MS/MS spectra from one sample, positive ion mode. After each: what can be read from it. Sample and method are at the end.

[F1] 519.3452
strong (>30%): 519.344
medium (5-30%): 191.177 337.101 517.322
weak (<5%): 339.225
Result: Ion formula probably C32H48NaO4+. This ion alone may not settle the call. RT 517 s.

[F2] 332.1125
strong (>30%): 149.059 [C9H9O2+]
medium (5-30%): 105.032 108.046 150.060 205.049 [C11H9O4+] 226.082 [C11H14O5+•] 227.091 [C11H15O5+] 243.064 [C14H11O4+ (loss of C3H7NO2)] 254.078 [C12H14O6+•] 255.084 256.097 [C15H14NO3+ (loss of C2H4O3)] 257.088 268.096 [C16H14NO3+ (loss of CH2O2 + H2O)] 272.092 [C15H14NO4+ (loss of C2H4O2)]
weak (<5%): 149.012 161.108 174.052 206.050 238.087 266.080 [C16H12NO3+ (loss of CH6O3)] 284.091 [C16H14NO4+ (loss of CH4O2)] 286.077 314.103 [C17H16NO5+ (loss of H2O)]
Result: Ion formula probably C17H18NO6+. Confidence 0.83. RT 235 s.

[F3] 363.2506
strong (>30%): 363.250 [C20H36NaO4+ (precursor)]
medium (5-30%): 105.033 [C7H5O+]
weak (<5%): 106.037 163.075 [C10H11O2+] 164.074
Result: Ion formula probably C20H36NaO4+. Confidence 0.51. RT 435 s.

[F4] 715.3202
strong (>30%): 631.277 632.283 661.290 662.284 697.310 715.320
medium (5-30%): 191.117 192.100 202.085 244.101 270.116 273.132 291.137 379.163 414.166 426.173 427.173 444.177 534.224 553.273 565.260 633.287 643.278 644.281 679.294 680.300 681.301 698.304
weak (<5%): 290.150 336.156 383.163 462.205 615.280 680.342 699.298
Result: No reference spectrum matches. Candidate ion formulas, none certain: C40H47N2O10+, score 0.39. Neutral losses: H2O to 697.310. RT 297 s.

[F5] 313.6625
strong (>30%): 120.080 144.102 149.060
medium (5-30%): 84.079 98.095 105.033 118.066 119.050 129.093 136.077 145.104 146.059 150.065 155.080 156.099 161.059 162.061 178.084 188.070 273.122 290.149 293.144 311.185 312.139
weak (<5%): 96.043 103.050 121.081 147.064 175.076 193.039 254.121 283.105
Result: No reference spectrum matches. No formula scored well. Fragments with one fitting formula: 98.095 C6H12N+. RT 220 s.

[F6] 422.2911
strong (>30%): 140.034 [C6H6NO3+] 422.291 [C24H40NO5+ (precursor)]
medium (5-30%): 112.040 [C5H6NO2+] 122.061 131.002 141.037 149.010 150.054 [C8H8NO2+] 337.210
weak (<5%): 109.098 138.053
Result: Ion formula probably C24H40NO5+. Confidence 0.76. RT 444 s.

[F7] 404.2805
strong (>30%): 404.279 [C24H38NO4+ (precursor)]
medium (5-30%): 124.039 [C6H6NO2+]
weak (<5%): 93.070 [C7H9+] 112.039 [C5H6NO2+] 125.040 140.034 [C6H6NO3+] 150.054 [C8H8NO2+] 151.065 233.064 374.270 375.269
Result: Ion formula probably C24H38NO4+. Confidence 0.51. RT 426 s.

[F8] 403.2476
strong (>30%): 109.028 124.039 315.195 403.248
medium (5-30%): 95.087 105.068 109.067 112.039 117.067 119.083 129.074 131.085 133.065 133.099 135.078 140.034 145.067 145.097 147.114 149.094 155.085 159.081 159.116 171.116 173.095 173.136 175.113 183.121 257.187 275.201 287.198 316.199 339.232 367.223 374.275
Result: Composition C24H35O5+; not identified further. Some main peaks are unassigned, so the spectrum may be mixed. RT 422 s.

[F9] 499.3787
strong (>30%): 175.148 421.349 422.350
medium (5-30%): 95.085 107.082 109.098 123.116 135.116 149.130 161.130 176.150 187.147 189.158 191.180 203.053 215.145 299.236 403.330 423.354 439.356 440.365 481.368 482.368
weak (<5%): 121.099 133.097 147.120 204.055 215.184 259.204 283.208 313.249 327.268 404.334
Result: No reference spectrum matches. No formula scored well. Neutral losses: H2O to 481.368, C2H4O2 to 439.356. Fragments with one fitting formula: 135.116 C10H15+, 123.116 C9H15+, 95.085 C7H11+. RT 569 s.

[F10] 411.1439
strong (>30%): 107.049 [C7H7O+] 135.042 149.059 [C9H9O2+] 167.070 [C9H11O3+] 217.085 [C13H13O3+]
medium (5-30%): 121.063 125.059 [C7H9O2+] 136.045 137.058 168.074 177.058 195.065 [C10H11O4+] 196.070 218.093 233.082 409.223
Result: Ion formula probably C23H23O7+. Confidence 0.87. RT 279 s.

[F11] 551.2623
strong (>30%): 287.126
medium (5-30%): 219.063 [C10H12NaO4+] 288.129
weak (<5%): 297.090 [C21H13O2+]
Result: Ion formula probably C30H40NaO8+. Confidence 0.79. RT 268 s.

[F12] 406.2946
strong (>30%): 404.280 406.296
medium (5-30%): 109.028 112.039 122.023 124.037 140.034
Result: Ion formula probably C24H40NO4+. RT 445 s.

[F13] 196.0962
strong (>30%): 138.064 150.091 [C9H12NO+ (loss of CH2O2)]
medium (5-30%): 110.070 122.096 [C8H12N+ (loss of C2H2O3)] 132.082 133.086 135.043 [C8H7O2+ (loss of C2H7NO)] 136.074 [C8H10NO+ (loss of C2H4O2)] 151.095
Result: Ion formula probably C10H14NO3+. This spectrum alone may not be enough to confirm it. Confidence 0.78. RT 240 s.

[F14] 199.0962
strong (>30%): 109.028 [C6H5O2+ (loss of C4H10O2)]
medium (5-30%): 81.034 [C5H5O+] 110.031 127.038 [C6H7O3+ (loss of C4H8O)]
Result: Ion C10H15O4+, likely [M+H]+ of C10H14O4; structure open. Confidence 0.78. RT 229 s.

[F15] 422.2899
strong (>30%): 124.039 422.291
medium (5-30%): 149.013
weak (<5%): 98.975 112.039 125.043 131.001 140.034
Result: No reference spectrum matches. No formula scored well. Fragments with one fitting formula: 140.034 C6H6NO3+, 124.039 C6H6NO2+. RT 397 s.

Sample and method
Source given for the study: food metagenome
Instrument: maXis
Setting: liquid
Food category: food_source_plant
Material: Balsamic_vinegar
Method: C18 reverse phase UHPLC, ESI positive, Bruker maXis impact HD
Extract: ethanol-water (9:1)
Data set: GFOP - Food - Beverage - Data set 1
